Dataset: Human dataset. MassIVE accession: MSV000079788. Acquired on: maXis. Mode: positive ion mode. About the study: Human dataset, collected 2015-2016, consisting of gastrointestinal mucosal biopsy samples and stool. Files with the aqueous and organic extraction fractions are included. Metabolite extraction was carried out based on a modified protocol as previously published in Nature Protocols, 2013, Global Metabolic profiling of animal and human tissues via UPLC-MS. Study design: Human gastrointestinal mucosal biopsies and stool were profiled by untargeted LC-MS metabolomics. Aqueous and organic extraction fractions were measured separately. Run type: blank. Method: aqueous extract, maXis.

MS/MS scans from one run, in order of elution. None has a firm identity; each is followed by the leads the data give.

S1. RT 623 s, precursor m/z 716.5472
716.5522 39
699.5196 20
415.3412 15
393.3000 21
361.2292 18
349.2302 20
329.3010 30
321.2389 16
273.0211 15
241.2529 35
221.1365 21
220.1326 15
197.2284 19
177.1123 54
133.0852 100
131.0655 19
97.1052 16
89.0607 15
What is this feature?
Ion formula probably C36H78NO12+.

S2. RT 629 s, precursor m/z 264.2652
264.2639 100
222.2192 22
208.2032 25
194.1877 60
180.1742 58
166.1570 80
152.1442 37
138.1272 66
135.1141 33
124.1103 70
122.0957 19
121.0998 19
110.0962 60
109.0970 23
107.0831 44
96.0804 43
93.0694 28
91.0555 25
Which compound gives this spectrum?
Mass differences fit C3H6 to 222.2192, C4H8 to 208.2032.

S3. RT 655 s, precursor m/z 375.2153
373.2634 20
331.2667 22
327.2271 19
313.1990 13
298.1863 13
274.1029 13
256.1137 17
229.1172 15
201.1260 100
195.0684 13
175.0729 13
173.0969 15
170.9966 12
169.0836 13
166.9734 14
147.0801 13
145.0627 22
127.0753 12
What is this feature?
Ion formula probably C22H31O5+. Much of the strong signal is not assigned to this ion.

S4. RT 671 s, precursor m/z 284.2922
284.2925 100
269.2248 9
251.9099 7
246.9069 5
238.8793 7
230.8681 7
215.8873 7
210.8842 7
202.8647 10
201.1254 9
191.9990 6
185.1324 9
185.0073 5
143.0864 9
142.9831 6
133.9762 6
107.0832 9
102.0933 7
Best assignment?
Ion formula probably C18H38NO+. A better scan would help confirm this.

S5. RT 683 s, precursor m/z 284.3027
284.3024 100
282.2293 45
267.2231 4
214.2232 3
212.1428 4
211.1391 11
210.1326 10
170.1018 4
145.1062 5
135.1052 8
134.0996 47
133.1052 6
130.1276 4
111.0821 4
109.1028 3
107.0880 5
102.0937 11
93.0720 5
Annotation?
Unknown.

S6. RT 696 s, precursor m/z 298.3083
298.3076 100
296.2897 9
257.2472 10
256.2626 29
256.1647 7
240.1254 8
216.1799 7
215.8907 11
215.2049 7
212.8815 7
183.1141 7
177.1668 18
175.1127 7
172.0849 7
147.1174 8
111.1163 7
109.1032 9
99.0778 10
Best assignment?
Ion formula probably C19H40NO+.

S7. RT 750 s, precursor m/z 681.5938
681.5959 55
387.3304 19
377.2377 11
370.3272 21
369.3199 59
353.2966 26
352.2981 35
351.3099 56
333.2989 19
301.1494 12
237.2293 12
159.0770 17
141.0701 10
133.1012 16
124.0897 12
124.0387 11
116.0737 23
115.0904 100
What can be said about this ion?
Low-mass fragments fit 141.0701 C11H9+, 133.1012 C10H13+.

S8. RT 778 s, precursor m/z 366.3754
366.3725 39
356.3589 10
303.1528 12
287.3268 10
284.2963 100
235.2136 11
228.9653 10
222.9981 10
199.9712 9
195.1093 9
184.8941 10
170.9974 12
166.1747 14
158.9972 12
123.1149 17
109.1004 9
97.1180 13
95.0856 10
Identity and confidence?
Low-mass fragments fit 95.0856 C7H11+.

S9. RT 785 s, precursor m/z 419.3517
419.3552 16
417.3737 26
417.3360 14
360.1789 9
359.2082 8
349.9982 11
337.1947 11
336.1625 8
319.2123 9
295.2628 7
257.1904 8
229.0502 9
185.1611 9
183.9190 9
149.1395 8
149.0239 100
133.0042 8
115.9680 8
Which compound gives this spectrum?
Ion formula probably C27H47O3+.

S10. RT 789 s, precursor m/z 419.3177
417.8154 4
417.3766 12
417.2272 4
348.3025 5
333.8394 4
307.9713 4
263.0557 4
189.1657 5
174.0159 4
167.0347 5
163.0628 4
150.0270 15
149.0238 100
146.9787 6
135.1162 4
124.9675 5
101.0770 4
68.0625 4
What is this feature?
Ion formula probably C26H43O4+. A better scan would help confirm this.
Peak assignments: 167.0347 C8H7O4+; 149.0238 C8H5O3+

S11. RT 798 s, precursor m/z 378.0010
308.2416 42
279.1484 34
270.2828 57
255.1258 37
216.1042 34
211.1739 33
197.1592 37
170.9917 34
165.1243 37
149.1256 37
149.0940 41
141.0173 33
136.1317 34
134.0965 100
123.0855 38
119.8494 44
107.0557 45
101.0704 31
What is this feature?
Low-mass fragments fit 134.0965 C9H12N+, 101.0704 C4H9N2O+.

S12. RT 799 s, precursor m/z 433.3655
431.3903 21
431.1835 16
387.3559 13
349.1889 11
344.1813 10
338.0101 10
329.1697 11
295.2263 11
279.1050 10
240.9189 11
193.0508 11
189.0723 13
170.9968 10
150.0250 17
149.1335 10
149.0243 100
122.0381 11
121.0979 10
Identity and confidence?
Ion formula probably C28H49O3+. Much of the strong signal is not assigned to this ion.

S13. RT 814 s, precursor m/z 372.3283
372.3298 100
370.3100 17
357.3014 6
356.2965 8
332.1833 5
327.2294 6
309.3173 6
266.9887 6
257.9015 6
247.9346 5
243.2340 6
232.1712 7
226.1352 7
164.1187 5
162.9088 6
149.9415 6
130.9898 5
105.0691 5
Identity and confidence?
Tentative formulas, best first: C25H42NO+, score 0.12.

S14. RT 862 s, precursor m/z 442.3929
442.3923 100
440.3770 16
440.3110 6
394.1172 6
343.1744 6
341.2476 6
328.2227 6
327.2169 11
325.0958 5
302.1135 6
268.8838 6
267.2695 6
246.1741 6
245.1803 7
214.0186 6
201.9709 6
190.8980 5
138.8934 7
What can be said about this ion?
No confident match or formula.
